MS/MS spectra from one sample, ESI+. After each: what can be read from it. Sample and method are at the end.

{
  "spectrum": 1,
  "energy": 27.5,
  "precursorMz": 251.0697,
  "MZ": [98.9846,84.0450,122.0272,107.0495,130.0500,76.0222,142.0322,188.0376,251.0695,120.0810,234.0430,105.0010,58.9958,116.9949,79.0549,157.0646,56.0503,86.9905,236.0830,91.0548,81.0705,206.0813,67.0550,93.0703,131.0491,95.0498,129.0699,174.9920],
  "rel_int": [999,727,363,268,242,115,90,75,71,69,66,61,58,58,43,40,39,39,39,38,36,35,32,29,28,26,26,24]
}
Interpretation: Tentatively gamma-Glutamylcysteine, NC(CCC(=O)NC(CS)C(=O)O)C(=O)O (C8H14N2O5S, [M+H]+). Confidence 0.60.
Chance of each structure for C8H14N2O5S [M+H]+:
gamma-Glutamylcysteine, NC(CCC(=O)NC(CS)C(=O)O)C(=O)O, p=60%
other, p=40%
Peaks:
251.0695 C8H15N2O5S+ precursor
234.0430 C8H12NO5S+
188.0376 C7H10NO3S+
142.0322 C6H8NOS+
130.0500 C5H8NO3+
122.0272 C3H8NO2S+
120.0810 C8H10N+
107.0495 C7H7O+
105.0010 C3H5O2S+
84.0450 C4H6NO+
79.0549 C6H7+
76.0222 C2H6NS+
58.9958 C2H3S+

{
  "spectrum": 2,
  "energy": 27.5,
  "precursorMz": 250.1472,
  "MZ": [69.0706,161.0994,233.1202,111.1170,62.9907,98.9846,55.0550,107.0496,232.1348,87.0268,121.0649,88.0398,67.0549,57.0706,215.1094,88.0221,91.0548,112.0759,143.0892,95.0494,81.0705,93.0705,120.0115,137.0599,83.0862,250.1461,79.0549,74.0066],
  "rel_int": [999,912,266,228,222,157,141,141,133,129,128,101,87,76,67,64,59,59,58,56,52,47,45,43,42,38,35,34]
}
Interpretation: Likely formula C11H23NO3S ([M+H]+, ion C11H24NO3S+). Likely class: Carboxylic acids and derivatives. Confidence 0.90.
Chance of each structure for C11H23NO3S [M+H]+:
2-amino-3-(8-hydroxyoctylsulfanyl)propanoic acid, NC(CSCCCCCCCCO)C(=O)O, p=12%
CCCCCC(O)CCSCC(N)C(=O)O (in silico), p=5%
CCCCCCC(O)CSCC(N)C(=O)O (in silico), p=3%
other, p=80%
Peaks:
250.1461 C11H24NO3S+ precursor
161.0994 C8H17OS+
143.0892 C8H15S+
137.0599 C8H9O2+
121.0649 C8H9O+
120.0115 C3H6NO2S+
112.0759 C6H10NO+
111.1170 C8H15+
107.0496 C7H7O+
95.0494 C6H7O+
93.0705 C7H9+
91.0548 C7H7+
88.0398 C3H6NO2+
88.0221 C3H6NS+
87.0268 C4H7S+
83.0862 C6H11+
81.0705 C6H9+
69.0706 C5H9+
67.0549 C5H7+
62.9907 CH3OS+
57.0706 C4H9+
55.0550 C4H7+

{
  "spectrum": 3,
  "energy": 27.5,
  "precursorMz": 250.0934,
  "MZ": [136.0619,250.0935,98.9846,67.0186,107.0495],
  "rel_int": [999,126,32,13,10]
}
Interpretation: Ion formula probably C10H12N5O3+. Confidence 0.78.
Chance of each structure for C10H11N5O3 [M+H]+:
Nc1ncnc2c1ncn2C1OC(CO)C2OC21, p=26%
2-(6-aminopurin-9-yl)-5-methylideneoxolane-3,4-diol, C=C1OC(n2cnc3c(N)ncnc32)C(O)C1O, p=6%
Nc1ncnc2c1ncn2C1OC(CO)=CC1O, p=5%
other, p=63%
Peaks:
250.0935 C10H12N5O3+ precursor
136.0619 C5H6N5+

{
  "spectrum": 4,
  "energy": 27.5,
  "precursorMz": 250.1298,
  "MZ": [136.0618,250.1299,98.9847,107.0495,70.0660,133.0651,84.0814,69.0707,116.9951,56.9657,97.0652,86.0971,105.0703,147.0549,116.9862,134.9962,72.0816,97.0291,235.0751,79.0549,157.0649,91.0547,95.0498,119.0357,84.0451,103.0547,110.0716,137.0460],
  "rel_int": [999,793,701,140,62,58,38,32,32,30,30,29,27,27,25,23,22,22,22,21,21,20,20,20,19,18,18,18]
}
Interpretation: Ion formula probably C11H16N5O2+. This spectrum alone may not be enough to confirm it. Confidence 0.60.
Peaks:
250.1299 C11H16N5O2+ precursor
136.0618 C5H6N5+
107.0495 C7H7O+
70.0660 C4H8N+

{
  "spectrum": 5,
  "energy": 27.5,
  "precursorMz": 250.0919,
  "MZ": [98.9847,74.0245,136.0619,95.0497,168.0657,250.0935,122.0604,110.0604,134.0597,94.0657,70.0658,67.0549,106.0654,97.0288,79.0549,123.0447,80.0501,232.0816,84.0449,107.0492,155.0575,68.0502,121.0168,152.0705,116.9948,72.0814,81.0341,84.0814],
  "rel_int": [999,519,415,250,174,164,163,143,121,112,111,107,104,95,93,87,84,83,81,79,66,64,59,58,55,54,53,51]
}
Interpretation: Small ions: 136.0619 C5H6N5+, 123.0447 C7H7O2+, 122.0604 C7H8NO+, 110.0604 C6H8NO+, 106.0654 C7H8N+, 97.0288 C5H5O2+, 95.0497 C6H7O+, 94.0657 C6H8N+, 84.0814 C5H10N+, 84.0449 C4H6NO+, 81.0341 C5H5O+, 80.0501 C5H6N+, 79.0549 C6H7+, 72.0814 C4H10N+, 70.0658 C4H8N+, 68.0502 C4H6N+, 67.0549 C5H7+. Possible markers: 136.0619 (protonated adenine). No confident formula. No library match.

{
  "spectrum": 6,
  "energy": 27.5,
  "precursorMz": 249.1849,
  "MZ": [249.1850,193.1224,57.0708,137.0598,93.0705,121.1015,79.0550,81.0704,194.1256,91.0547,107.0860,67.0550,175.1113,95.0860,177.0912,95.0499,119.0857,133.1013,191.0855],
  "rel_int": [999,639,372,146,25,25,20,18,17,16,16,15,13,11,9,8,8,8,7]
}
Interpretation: Likely 3',5'-Bis(tert-butyl)-4'-hydroxyacetophenone, CC(=O)c1cc(C(C)(C)C)c(O)c(C(C)(C)C)c1 (C16H24O2, [M+H]+). Confidence 0.75.
Chance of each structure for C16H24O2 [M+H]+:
3',5'-Bis(tert-butyl)-4'-hydroxyacetophenone, CC(=O)c1cc(C(C)(C)C)c(O)c(C(C)(C)C)c1, p=75%
1-(3,5-ditert-butyl-2-hydroxyphenyl)ethanone, CC(=O)c1cc(C(C)(C)C)cc(C(C)(C)C)c1O, p=3%
7-tert-butyl-2,2,8-trimethyl-3,4-dihydrochromen-6-ol, Cc1c2c(cc(O)c1C(C)(C)C)CCC(C)(C)O2, p=3%
other, p=19%
Peaks:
249.1850 C16H25O2+ precursor
193.1224 C12H17O2+ from *c1cc(C(C)=O)cc(C(C)(C)C)c1O
137.0598 C8H9O2+
57.0708 C4H9+ from *C(C)(C)C

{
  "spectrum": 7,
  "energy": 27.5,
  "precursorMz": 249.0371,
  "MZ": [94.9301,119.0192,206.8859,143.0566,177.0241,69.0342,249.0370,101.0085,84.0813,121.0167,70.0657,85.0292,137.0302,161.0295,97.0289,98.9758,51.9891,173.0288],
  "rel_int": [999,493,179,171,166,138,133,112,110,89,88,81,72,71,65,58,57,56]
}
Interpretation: Small ions: 97.0289 C5H5O2+, 70.0657 C4H8N+, 69.0342 C4H5O+. No confident formula. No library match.

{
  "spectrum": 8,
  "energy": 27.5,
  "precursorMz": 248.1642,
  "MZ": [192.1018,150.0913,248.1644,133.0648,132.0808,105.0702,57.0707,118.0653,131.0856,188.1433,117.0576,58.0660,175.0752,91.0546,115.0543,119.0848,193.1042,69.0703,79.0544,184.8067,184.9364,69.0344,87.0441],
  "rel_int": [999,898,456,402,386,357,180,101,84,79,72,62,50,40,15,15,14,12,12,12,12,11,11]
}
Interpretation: Likely formula C15H21NO2 ([M+H]+, ion C15H22NO2+). Confidence 0.77.
Peaks:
248.1644 C15H22NO2+ precursor
192.1018 C11H14NO2+
188.1433 C13H18N+
175.0752 C11H11O2+
150.0913 C9H12NO+
133.0648 C9H9O+
132.0808 C9H10N+
131.0856 C10H11+
118.0653 C8H8N+
105.0702 C8H9+
91.0546 C7H7+
58.0660 C3H8N+
57.0707 C4H9+

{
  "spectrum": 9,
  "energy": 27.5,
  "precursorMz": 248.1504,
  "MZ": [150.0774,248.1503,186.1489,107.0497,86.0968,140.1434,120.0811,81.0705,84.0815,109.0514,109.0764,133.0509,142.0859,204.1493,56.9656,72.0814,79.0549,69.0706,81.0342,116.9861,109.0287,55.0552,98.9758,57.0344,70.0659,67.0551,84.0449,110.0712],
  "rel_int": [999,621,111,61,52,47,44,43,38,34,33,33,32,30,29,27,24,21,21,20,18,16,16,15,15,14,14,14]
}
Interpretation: Candidate ion formulas, none certain: C12H18N5O+ (score 0.53, explains 75%). Assuming C12H18N5O+: peaks explained: 150.0774 C6H8N5+, 120.0811 C8H10N+, 107.0497 C7H7O+, 86.0968 C5H12N+, 81.0705 C6H9+. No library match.

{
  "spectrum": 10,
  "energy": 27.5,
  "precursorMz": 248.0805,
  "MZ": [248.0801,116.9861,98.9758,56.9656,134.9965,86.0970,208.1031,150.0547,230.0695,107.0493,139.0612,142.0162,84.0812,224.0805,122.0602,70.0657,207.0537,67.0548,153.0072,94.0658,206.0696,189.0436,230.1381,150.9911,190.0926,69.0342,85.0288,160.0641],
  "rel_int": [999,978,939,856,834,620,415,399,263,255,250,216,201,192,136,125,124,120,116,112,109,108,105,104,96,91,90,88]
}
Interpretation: Probably not a sample metabolite as such: calcium adduct ion, CaC8H18NO5+. Confidence 0.68.

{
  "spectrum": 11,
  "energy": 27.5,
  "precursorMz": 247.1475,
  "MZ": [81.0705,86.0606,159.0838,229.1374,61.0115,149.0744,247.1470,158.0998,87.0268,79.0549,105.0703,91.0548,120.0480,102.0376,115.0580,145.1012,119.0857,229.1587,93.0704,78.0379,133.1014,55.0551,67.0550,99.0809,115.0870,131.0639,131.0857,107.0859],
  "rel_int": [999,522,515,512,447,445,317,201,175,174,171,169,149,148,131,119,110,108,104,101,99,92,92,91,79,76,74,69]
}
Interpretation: Losses from the precursor: H2O to 229.1374. Candidate ion formulas, none certain: C11H23N2O2S+ (score 0.78, explains 90%). Top candidate: [M+H]+ of C11H22N2O2S. Assuming C11H23N2O2S+: fragments: 229.1374 C11H21N2OS+, 159.0838 C8H15OS+, 158.0998 C8H16NS+, 149.0744 C5H13N2OS+, 145.1012 C11H13+, 133.1014 C10H13+, 131.0857 C10H11+, 131.0639 C5H11N2S+, 120.0480 C4H10NOS+, 119.0857 C9H11+, 115.0870 C5H11N2O+, 115.0580 C6H11S+, 107.0859 C8H11+, 105.0703 C8H9+, 102.0376 C4H8NS+, 99.0809 C6H11O+, 93.0704 C7H9+, 91.0548 C7H7+, 87.0268 C4H7S+, 86.0606 C4H8NO+, 81.0705 C6H9+, 79.0549 C6H7+, 78.0379 C2H8NS+, 67.0550 C5H7+, 61.0115 C2H5S+, 55.0551 C4H7+. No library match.

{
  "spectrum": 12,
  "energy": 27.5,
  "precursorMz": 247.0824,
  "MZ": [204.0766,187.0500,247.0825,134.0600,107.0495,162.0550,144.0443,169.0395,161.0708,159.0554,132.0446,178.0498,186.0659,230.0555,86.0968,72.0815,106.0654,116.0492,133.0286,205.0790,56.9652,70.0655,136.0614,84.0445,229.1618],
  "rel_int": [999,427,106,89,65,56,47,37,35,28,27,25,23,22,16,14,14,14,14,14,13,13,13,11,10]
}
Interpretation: Likely formula C11H10N4O3 ([M+H]+, ion C11H11N4O3+). Confidence 0.84.
Peaks:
247.0825 C11H11N4O3+ precursor
204.0766 C10H10N3O2+
187.0500 C10H7N2O2+
162.0550 C9H8NO2+
144.0443 C9H6NO+
134.0600 C8H8NO+
107.0495 C7H7O+

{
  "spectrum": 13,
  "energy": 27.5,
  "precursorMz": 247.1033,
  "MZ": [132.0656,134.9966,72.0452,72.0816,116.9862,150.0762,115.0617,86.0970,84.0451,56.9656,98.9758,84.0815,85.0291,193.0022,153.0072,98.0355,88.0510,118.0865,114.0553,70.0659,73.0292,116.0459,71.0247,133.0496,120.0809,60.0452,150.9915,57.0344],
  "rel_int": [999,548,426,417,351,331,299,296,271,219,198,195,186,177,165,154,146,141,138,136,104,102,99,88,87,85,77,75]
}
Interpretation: Losses from the precursor: C5H8O4 to 115.0617. Small ions: 132.0656 C5H10NO3+, 118.0865 C5H12NO2+, 114.0553 C5H8NO2+, 98.0355 C3H4N3O+, 84.0451 C4H6NO+. Possible markers: 84.0451 (glutamate or glutamine fragment). No confident formula. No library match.

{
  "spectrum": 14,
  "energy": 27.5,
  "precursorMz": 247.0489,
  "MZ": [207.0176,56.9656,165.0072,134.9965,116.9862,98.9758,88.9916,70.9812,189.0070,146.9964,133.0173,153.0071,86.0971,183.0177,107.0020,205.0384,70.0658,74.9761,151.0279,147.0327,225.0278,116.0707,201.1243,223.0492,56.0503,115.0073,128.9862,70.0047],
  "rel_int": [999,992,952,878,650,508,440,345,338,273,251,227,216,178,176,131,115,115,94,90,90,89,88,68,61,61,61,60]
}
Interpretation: Losses from the precursor: C2H2O to 205.0384. Small ions: 116.0707 C5H10NO2+, 70.0658 C4H8N+. No confident formula. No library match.

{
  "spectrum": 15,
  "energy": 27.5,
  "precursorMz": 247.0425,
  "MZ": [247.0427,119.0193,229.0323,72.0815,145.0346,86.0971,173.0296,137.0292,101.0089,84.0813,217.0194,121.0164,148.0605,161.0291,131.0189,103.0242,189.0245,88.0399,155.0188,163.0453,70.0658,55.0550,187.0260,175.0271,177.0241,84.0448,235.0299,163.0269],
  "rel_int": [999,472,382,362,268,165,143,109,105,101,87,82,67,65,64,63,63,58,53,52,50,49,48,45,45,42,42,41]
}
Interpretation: Losses from the precursor: H2O to 229.0323. Small ions: 88.0399 C3H6NO2+, 84.0448 C4H6NO+. No confident formula. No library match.

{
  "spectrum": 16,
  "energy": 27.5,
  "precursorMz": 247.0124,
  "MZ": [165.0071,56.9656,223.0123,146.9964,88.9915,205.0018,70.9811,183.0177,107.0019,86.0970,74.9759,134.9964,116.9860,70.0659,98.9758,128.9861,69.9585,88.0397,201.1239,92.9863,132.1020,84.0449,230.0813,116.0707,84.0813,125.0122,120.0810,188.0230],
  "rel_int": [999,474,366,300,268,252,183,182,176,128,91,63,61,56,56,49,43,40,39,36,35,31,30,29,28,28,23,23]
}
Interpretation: Probably not a sample metabolite as such: calcium adduct ion, CaC7H11O7+. Confidence 0.78.

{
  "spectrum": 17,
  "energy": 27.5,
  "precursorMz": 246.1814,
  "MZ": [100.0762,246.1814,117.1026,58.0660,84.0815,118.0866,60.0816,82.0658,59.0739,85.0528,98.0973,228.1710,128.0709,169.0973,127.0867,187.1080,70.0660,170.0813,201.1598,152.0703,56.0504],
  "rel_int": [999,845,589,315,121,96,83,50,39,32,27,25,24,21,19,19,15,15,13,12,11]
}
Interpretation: Likely formula C11H24N3O3 ([M]+, ion C11H24N3O3+). Likely class: Carboxylic acids and derivatives. Confidence 0.70.
Chance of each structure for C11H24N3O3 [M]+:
C[N+](C)(C)CC(=O)NCCCCC(N)C(=O)O, p=22%
C[N+](C)(C)CC(=O)NC(CCCCN)C(=O)O (in silico), p=12%
other, p=66%
Peaks:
246.1814 C11H24N3O3+ precursor
118.0866 C5H12NO2+
117.1026 C5H13N2O+
100.0762 C5H10NO+
84.0815 C5H10N+
82.0658 C5H8N+
60.0816 C3H10N+
58.0660 C3H8N+

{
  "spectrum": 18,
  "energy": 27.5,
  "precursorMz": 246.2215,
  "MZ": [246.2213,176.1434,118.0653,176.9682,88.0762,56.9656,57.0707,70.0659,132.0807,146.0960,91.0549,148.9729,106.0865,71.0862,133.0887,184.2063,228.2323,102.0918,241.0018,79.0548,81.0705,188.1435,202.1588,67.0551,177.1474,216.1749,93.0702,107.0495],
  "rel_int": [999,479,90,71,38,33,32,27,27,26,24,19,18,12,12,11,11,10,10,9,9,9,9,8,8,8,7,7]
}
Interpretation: Likely formula C17H27N ([M+H]+, ion C17H28N+). Confidence 0.87.
Peaks:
246.2213 C17H28N+ precursor
176.1434 C12H18N+
146.0960 C10H12N+
132.0807 C9H10N+
118.0653 C8H8N+
91.0549 C7H7+
70.0659 C4H8N+
57.0707 C4H9+

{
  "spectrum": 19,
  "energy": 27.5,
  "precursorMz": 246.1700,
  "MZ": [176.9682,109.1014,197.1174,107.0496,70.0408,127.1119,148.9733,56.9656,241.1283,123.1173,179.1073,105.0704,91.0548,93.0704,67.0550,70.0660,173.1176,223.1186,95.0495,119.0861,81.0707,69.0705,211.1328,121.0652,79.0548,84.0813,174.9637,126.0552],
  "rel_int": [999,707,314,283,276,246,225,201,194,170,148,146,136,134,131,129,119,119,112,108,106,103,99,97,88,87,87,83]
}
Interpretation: Ion formula probably C12H24NO4+. Confidence 0.59.
Peaks:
211.1328 C12H19O3+
197.1174 C11H17O3+
179.1073 C11H15O2+
173.1176 C9H17O3+
127.1119 C8H15O+
126.0552 C6H8NO2+
123.1173 C9H15+
121.0652 C8H9O+
119.0861 C9H11+
109.1014 C8H13+
107.0496 C7H7O+
105.0704 C8H9+
95.0495 C6H7O+
93.0704 C7H9+
91.0548 C7H7+
84.0813 C5H10N+
81.0707 C6H9+
79.0548 C6H7+
70.0660 C4H8N+
69.0705 C5H9+
67.0550 C5H7+

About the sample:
Species named by the depositors: Cucurbita moschata
Instrument: Q Exactive
Project: Reference metabolome of Cucurbita moschata, several tissues, redundant spectra removed
